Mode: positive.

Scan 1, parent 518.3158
69.0337 [9](C4H5O+) 70.0654 [13] 72.0810 [5] 73.0286 [5](C3H5O2+)
86.0964 [17] 87.0441 [97](C4H7O2+) 89.0597 [100](C4H9O2+) 103.0389 [80](C4H7O3+)
111.0439 [5](C6H7O2+) 113.0596 [14](C6H9O2+) 131.0703 [19](C6H11O3+) 133.0858 [62]
147.0651 [10](C6H11O4+) 173.1283 [5] 175.0962 [6](C8H15O4+) 177.1129 [15](C8H17O4+)
447.3465 [7] 473.2590 [6](C20H41O12+ (C2H7N lost))
ID: Likely formula C22H44O12 ([M+NH4]+, ion C22H48NO12+). Likely class: Carboxylic acids and derivatives. Elutes at 2.7 min.
Structure candidates for C22H44O12 [M+NH4]+, most likely first: CCOC(=O)COCCOCCOCCOCCOCCOCCOCCOCCOCCO (in silico) (20%); COC(=O)CCOCCOCCOCCOCCOCCOCCOCCOCCOCCO (3%); none of these (77%)

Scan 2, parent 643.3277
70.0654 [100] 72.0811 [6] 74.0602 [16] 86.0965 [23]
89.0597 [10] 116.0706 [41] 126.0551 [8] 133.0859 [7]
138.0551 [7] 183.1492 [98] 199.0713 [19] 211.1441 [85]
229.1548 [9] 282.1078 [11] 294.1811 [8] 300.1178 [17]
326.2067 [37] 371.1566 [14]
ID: Low-mass fragments fit 138.0551 C7H8NO2+, 126.0551 C6H8NO2+, 116.0706 C5H10NO2+, 89.0597 C4H9O2+, 86.0965 C5H12N+, 74.0602 C3H8NO+, 72.0811 C4H10N+, 70.0654 C4H8N+. Formula: undetermined. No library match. Elutes at 2.7 min.

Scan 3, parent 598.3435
70.0654 [88](C4H8N+) 72.0810 [15](C4H10N+) 86.0964 [19](C5H12N+) 116.0705 [41](C5H10NO2+)
126.0913 [26](C7H12NO+) 144.1019 [15](C7H14NO2+) 183.1491 [100](C10H19N2O+) 185.1645 [15](C10H21N2O+)
187.1077 [26](C8H15N2O3+) 209.1284 [12](C11H17N2O2+) 211.1440 [80](C11H19N2O2+) 227.1390 [48](C11H19N2O3+)
237.1232 [68](C12H17N2O3+) 255.1337 [31](C12H19N2O4+) 296.1961 [19](C15H26N3O3+) 326.2069 [39](C16H28N3O4+)
334.1757 [22](C17H24N3O4+) 465.2697 [13](C23H37N4O6+)
ID: Likely formula C28H47N5O9 ([M+H]+, ion C28H48N5O9+). Elutes at 2.8 min.
Structure candidates for C28H47N5O9 [M+H]+, most likely first: CCCC(NC(C)=O)C(=O)NC(C(=O)N1CCCC1C(=O)NC(C(=O)NC(CCC(=O)O)C(=O)O)C(C)CC)C(C)C (in silico) (8%); CCCC(NC(=O)C(CC(C)C)NC(=O)C1CCCN1C=O)C(=O)NC(CC(C)C)C(=O)NC(CCC(=O)O)C(=O)O (in silico) (5%); none of these (87%)

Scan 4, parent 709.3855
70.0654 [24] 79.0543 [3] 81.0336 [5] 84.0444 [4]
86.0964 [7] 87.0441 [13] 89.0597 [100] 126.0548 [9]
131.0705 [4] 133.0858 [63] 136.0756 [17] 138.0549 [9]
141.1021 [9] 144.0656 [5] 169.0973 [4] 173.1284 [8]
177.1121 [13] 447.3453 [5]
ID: Low-mass fragments fit 173.1284 C8H17N2O2+, 141.1021 C7H13N2O+, 138.0549 C7H8NO2+, 136.0756 C8H10NO+, 126.0548 C6H8NO2+, 89.0597 C4H9O2+, 87.0441 C4H7O2+, 86.0964 C5H12N+, 70.0654 C4H8N+. Formula: undetermined. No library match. Elutes at 2.8 min.

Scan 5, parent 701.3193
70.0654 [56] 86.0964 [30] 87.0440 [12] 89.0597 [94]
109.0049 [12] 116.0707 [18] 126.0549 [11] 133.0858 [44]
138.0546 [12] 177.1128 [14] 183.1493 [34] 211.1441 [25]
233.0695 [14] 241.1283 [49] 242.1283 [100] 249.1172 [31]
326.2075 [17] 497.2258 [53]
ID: Low-mass fragments fit 126.0549 C6H8NO2+, 116.0707 C5H10NO2+, 89.0597 C4H9O2+, 87.0440 C4H7O2+, 86.0964 C5H12N+, 70.0654 C4H8N+. Formula: undetermined. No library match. Elutes at 2.7 min.

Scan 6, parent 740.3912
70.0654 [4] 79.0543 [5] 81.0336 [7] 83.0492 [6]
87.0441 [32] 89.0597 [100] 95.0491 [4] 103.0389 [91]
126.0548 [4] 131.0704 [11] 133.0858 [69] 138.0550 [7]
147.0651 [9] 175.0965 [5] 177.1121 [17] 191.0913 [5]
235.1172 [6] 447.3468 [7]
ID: Low-mass fragments fit 138.0550 C7H8NO2+, 131.0704 C6H11O3+, 103.0389 C4H7O3+, 89.0597 C4H9O2+, 87.0441 C4H7O2+, 83.0492 C5H7O+, 81.0336 C5H5O+, 79.0543 C6H7+. Candidate ion formulas, none certain: C30H62NO19+, score 0.23. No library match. Elutes at 2.8 min.

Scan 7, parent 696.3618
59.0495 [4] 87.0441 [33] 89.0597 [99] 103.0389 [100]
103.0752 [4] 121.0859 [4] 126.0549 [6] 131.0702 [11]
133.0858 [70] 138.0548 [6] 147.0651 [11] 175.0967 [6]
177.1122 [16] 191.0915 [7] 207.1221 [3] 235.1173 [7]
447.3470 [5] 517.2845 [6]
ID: Low-mass fragments fit 138.0548 C7H8NO2+, 131.0702 C6H11O3+, 126.0549 C6H8NO2+, 103.0389 C4H7O3+, 89.0597 C4H9O2+, 87.0441 C4H7O2+. Formula: undetermined. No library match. Elutes at 2.7 min.

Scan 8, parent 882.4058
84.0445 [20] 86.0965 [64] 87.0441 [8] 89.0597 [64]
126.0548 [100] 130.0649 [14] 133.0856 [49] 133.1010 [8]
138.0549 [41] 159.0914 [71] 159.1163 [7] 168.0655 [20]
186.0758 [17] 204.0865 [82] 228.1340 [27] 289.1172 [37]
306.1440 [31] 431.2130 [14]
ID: Low-mass fragments fit 168.0655 C8H10NO3+, 159.1163 C12H15+, 159.0914 C10H11N2+, 138.0549 C7H8NO2+, 130.0649 C9H8N+, 126.0548 C6H8NO2+, 89.0597 C4H9O2+, 87.0441 C4H7O2+, 86.0965 C5H12N+, 84.0445 C4H6NO+. Formula: undetermined. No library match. Elutes at 2.8 min.

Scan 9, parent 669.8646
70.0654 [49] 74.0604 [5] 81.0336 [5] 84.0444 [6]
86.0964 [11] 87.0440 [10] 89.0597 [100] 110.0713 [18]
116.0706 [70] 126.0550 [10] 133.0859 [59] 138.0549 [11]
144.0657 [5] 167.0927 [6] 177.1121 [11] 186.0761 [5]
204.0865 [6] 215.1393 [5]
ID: Low-mass fragments fit 167.0927 C7H11N4O+, 144.0657 C6H10NO3+, 138.0549 C7H8NO2+, 126.0550 C6H8NO2+, 116.0706 C5H10NO2+, 110.0713 C5H8N3+, 89.0597 C4H9O2+, 87.0440 C4H7O2+, 86.0964 C5H12N+, 84.0444 C4H6NO+, 74.0604 C3H8NO+, 70.0654 C4H8N+. Formula: undetermined. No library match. Elutes at 2.7 min.

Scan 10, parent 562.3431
69.0338 [22](C4H5O+) 70.0654 [6] 83.0492 [11](C5H7O+) 87.0441 [70](C4H7O2+)
88.0474 [8] 89.0597 [100](C4H9O2+) 90.0629 [11] 103.0389 [35](C4H7O3+)
107.0702 [4](C4H11O3+) 111.0440 [16](C6H7O2+) 112.0473 [5] 113.0596 [9](C6H9O2+)
131.0703 [12](C6H11O3+) 133.0858 [55] 134.0892 [9] 147.0653 [5](C6H11O4+)
177.1122 [10](C8H17O4+) 447.3468 [6]
ID: Likely formula C24H48O13 ([M+NH4]+, ion C24H52NO13+). Elutes at 2.9 min.
Structure candidates for C24H48O13 [M+NH4]+, most likely first: COC(=O)CCOCCOCCOCCOCCOCCOCCOCCOCCOCCOCCO (40%); O=C(O)CCCOCCOCCOCCOCCOCCOCCOCCOCCOCCOCCO (in silico) (4%); none of these (56%)

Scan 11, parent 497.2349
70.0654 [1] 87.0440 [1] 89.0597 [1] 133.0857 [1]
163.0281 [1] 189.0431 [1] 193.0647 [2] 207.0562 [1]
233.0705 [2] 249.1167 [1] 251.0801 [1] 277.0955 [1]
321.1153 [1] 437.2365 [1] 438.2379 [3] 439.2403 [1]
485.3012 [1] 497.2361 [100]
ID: Low-mass fragments fit 89.0597 C4H9O2+, 87.0440 C4H7O2+, 70.0654 C4H8N+. Formula: undetermined. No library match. Elutes at 2.7 min.

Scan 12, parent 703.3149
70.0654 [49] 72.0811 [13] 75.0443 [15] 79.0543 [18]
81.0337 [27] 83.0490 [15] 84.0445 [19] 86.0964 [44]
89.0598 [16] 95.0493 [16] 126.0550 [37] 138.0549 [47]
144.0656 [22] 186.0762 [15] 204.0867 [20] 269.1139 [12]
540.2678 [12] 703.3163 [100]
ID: Low-mass fragments fit 144.0656 C6H10NO3+, 138.0549 C7H8NO2+, 126.0550 C6H8NO2+, 95.0493 C6H7O+, 89.0598 C4H9O2+, 86.0964 C5H12N+, 84.0445 C4H6NO+, 83.0490 C5H7O+, 81.0337 C5H5O+, 79.0543 C6H7+, 75.0443 C3H7O2+, 72.0811 C4H10N+, 70.0654 C4H8N+. Formula: undetermined. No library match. Elutes at 2.7 min.

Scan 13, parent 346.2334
70.0655 [12](C4H8N+) 72.0810 [11](C4H10N+) 74.0603 [11](C3H8NO+) 81.0701 [12](C6H9+)
86.0965 [70](C5H12N+) 87.0996 [11] 89.0598 [10](C4H9O2+) 101.0709 [18](C4H9N2O+)
105.0695 [10](C8H9+) 119.0855 [11](C9H11+) 120.0808 [11](C8H10N+) 147.1168 [38](C11H15+)
187.1441 [100](C9H19N2O2+) 215.1395 [22](C10H19N2O3+) 251.1795 [16] 269.1901 [32]
311.2001 [11] 329.2105 [27]
ID: Likely formula C16H31N3O5 ([M+H]+, ion C16H32N3O5+). Elutes at 2.7 min.
Structure candidates for C16H31N3O5 [M+H]+, most likely first: Thr-Ile-Ile, CCC(C)C(NC(=O)C(NC(=O)C(N)C(C)O)C(C)CC)C(=O)O (8%); Thr-Leu-Ile, CCC(C)C(NC(=O)C(CC(C)C)NC(=O)C(N)C(C)O)C(=O)O (4%); none of these (88%)

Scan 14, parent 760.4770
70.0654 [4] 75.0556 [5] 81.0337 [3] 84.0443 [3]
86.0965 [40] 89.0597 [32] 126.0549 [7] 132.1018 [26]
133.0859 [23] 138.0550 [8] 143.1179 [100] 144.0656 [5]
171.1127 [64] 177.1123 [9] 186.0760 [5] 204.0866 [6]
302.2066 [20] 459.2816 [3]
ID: Low-mass fragments fit 171.1127 C8H15N2O2+, 143.1179 C7H15N2O+, 138.0550 C7H8NO2+, 132.1018 C6H14NO2+, 126.0549 C6H8NO2+, 89.0597 C4H9O2+, 86.0965 C5H12N+. Formula: undetermined. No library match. Elutes at 2.7 min.

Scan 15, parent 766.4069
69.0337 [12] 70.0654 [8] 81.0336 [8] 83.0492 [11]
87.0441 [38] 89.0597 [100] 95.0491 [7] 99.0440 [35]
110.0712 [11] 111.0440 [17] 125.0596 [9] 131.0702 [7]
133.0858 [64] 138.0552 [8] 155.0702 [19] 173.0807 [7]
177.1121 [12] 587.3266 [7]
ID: Low-mass fragments fit 155.0702 C8H11O3+, 138.0552 C7H8NO2+, 131.0702 C6H11O3+, 125.0596 C7H9O2+, 111.0440 C6H7O2+, 110.0712 C5H8N3+, 99.0440 C5H7O2+, 95.0491 C6H7O+, 89.0597 C4H9O2+, 87.0441 C4H7O2+, 83.0492 C5H7O+, 81.0336 C5H5O+, 70.0654 C4H8N+, 69.0337 C4H5O+. Formula: undetermined. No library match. Elutes at 2.8 min.

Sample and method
Organism: Homo sapiens
MS platform: Q Exactive
Study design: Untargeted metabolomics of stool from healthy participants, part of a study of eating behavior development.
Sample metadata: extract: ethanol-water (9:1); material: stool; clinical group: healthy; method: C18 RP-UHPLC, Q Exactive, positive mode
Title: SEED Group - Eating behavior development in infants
Keywords: Metabolomics
